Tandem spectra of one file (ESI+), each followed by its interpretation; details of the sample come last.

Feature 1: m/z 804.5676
m (5-25%): 563.370, 802.579, 795.536, 166.122 [C10H16NO+], 264.182, 115.070, 302.709
s (25-60%): 186.121 [C8H16N3O2+], 447.293, 175.131 [C9H19O3+], 273.187, 302.207, 159.137 [C9H19O2+], 800.536, 800.755, 217.178 [C12H25O3+], 101.091, 233.176, 801.263, 801.538, 157.119, 621.419 [C36H62O6P+ (C9H17N3O lost)], 505.334 [C25H50N2O6P+], 87.039
vs (above 60% of base peak): 244.164 [C11H22N3O3+], 117.088, 215.145, 801.020
Annotation?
Best ion formula, uncertain: C45H79N3O7P+. This ion alone may not settle the call. (p = 0.58). Elutes at 385 s.

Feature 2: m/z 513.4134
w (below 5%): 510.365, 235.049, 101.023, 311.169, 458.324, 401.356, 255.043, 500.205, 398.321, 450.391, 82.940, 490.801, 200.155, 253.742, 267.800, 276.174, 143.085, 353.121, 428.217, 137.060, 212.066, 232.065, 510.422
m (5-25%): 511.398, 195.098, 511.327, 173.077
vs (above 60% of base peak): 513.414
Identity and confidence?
Best ion formula, uncertain: C28H58NaO6+. This ion alone may not settle the call. Elutes at 366 s.

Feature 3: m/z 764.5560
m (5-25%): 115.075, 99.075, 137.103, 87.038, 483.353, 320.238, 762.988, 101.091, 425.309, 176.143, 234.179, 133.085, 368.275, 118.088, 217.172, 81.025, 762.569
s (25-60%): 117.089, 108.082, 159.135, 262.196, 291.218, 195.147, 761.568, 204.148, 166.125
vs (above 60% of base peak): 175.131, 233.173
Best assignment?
Best ion formula, uncertain: C42H79NNaO9+. This ion alone may not settle the call. Elutes at 374 s.

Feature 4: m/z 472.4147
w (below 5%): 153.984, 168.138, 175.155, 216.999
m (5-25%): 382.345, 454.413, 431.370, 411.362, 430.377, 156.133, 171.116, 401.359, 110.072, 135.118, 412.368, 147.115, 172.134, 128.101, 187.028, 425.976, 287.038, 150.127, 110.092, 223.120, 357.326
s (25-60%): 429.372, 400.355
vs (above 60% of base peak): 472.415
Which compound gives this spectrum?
Ranked ion formulas (unconfirmed): C31H54NO2+, score 0.53. The first would be C31H53NO2 as [M+H]+. Under C31H54NO2+: fragment formulas: 429.372 C29H49O2+, 411.362 C29H47O+, 400.355 C27H46NO+, 382.345 C27H44N+, 172.134 C9H18NO2+, 171.116 C13H15+, 168.138 C10H18NO+, 150.127 C10H16N+, 147.115 C11H15+. Elutes at 381 s.

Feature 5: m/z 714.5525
m (5-25%): 711.547, 117.090 [C6H13O2+], 89.056, 217.180 [C12H25O3+], 221.136, 178.124, 694.674, 413.291 [C23H41O6+], 159.137 [C9H19O2+], 233.171 [C12H25O4+], 504.481, 245.224 [C18H29+], 209.803, 280.265 [C18H34NO+], 712.667, 536.488, 712.587, 101.090, 175.135, 196.148
s (25-60%): 697.548, 534.487 [C34H64NO3+ (C6H12O6 lost)], 535.490 [C38H63O+ (C2H13NO8 lost)], 263.255, 517.482
vs (above 60% of base peak): 262.252 [C18H32N+], 696.541 [C40H74NO8+ (H2O lost)], 516.476 [C34H62NO2+ (C6H14O7 lost)]
Which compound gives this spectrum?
A weak lead: HexCer 34:2;O3, C40H75NO9, [M+H]+. (p = 0.57). Elutes at 365 s.

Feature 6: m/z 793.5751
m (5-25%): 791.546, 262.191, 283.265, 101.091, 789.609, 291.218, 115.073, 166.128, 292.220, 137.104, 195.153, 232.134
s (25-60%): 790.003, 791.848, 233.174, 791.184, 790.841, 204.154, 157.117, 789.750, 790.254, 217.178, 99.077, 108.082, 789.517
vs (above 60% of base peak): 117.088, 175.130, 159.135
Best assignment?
Best ion formula, uncertain: C46H82O8P+. This ion alone may not settle the call. Much of the strong signal is not assigned to this ion. Elutes at 386 s.

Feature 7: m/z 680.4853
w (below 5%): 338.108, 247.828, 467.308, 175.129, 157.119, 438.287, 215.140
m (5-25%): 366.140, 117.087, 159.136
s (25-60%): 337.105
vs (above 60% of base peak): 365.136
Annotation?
Best ion formula, uncertain: C42H67NO4P+. A better scan would help confirm this. Elutes at 388 s.

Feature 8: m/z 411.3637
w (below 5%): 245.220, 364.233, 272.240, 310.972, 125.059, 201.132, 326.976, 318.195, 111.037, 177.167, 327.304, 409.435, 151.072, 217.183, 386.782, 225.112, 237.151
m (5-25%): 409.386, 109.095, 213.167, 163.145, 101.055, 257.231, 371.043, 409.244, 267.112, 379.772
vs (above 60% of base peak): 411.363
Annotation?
Best ion formula, uncertain: C29H47O+. A better scan would help confirm this. Elutes at 396 s.

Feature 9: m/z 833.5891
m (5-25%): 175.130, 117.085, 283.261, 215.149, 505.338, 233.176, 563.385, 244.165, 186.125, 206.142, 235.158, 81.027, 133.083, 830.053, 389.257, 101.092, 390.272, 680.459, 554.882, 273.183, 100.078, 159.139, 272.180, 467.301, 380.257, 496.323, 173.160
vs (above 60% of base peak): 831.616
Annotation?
Best ion formula, uncertain: C48H83NO8P+. The selected precursor is its M+1 isotope peak. Elutes at 391 s.

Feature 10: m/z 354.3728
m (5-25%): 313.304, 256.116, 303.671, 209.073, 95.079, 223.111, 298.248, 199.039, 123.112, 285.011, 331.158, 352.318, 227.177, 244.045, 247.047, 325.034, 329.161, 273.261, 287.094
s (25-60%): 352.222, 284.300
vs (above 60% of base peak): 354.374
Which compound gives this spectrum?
Best ion formula, uncertain: C23H48NO+. A better scan would help confirm this. Much of the strong signal is not assigned to this ion. Elutes at 370 s.

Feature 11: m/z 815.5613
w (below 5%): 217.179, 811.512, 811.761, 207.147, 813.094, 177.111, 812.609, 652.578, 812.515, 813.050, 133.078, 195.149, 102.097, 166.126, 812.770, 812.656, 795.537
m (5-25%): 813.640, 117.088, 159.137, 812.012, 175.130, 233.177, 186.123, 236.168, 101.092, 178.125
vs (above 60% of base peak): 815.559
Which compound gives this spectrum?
Best ion formula, uncertain: C46H81NaO8P+. This ion alone may not settle the call. Elutes at 385 s.

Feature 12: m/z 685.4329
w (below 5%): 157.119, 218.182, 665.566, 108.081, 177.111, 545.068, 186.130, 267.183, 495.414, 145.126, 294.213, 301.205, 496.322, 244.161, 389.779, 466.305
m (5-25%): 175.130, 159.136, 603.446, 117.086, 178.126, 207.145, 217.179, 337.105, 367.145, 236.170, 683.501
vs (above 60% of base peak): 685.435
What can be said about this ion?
Composition C42H63NaO4P+; not identified further. This ion alone may not settle the call. Elutes at 381 s.

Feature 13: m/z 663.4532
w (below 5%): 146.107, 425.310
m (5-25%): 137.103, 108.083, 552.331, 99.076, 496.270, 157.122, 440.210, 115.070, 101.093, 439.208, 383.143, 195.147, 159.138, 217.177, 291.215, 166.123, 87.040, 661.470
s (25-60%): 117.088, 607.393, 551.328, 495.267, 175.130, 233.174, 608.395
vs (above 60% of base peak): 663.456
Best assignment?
Composition C42H64O4P+; not identified further. Elutes at 380 s.

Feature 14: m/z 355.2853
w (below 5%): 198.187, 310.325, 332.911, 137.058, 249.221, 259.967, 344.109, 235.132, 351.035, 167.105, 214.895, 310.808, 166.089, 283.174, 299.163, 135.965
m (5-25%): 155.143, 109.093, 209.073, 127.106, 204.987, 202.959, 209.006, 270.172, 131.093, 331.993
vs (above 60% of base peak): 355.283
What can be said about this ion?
Best ion formula, uncertain: C21H39O4+. A better scan would help confirm this. Elutes at 399 s.

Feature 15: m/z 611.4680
w (below 5%): 133.084, 254.142, 286.229, 609.465, 309.297, 231.136 [C15H19O2+], 217.180 [C12H25O3+], 490.152
m (5-25%): 117.087, 175.136, 425.366, 103.069, 191.179 [C14H23+], 285.219 [C20H29O+], 267.149, 181.080, 537.388 [C35H53O4+ (C4H10O lost)], 609.764, 609.620, 608.506, 81.027, 609.502, 323.726, 337.105, 329.144, 405.354
s (25-60%): 424.362
vs (above 60% of base peak): 423.362 [C30H47O+ (C9H16O4 lost)]
What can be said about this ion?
Ion C39H63O5+, likely [M+H]+ of C39H62O5; structure open. Likely class: Prenol lipids. A better scan would help confirm this. (p = 0.81). Elutes at 375 s.

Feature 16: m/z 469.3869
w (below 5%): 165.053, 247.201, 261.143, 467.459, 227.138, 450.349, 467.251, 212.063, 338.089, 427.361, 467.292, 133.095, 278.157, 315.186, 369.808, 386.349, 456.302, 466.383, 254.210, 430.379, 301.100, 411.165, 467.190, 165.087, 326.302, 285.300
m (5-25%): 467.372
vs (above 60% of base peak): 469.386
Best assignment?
Composition C26H54NaO5+; not identified further. This ion alone may not settle the call. Elutes at 367 s.

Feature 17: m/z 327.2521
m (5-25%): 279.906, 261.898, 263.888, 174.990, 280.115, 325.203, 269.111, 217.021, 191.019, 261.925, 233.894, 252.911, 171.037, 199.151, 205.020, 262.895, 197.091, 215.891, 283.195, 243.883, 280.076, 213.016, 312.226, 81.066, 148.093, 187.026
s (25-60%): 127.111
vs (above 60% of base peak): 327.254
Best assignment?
Best ion formula, uncertain: C19H35O4+. A better scan would help confirm this. Elutes at 377 s.

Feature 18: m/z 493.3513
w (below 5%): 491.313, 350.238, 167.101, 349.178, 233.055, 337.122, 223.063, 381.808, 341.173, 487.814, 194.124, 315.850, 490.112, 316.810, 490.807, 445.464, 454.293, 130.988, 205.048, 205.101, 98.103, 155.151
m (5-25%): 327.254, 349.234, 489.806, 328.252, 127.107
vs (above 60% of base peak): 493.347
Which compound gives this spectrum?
Best ion formula, uncertain: C27H50NaO6+. Elutes at 377 s.

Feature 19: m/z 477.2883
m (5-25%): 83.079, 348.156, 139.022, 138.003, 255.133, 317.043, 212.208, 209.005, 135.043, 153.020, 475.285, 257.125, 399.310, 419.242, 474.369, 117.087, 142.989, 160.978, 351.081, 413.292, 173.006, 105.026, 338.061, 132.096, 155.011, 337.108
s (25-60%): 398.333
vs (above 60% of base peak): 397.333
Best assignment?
Best ion formula, uncertain: C22H46NaO7S+. A better scan would help confirm this. Much of the strong signal is not assigned to this ion. Elutes at 395 s.

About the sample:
Species: Homo sapiens
Mass spectrometer: maXis
Clinical group: healthy
Material: skin
Dataset: DrugMetabolism
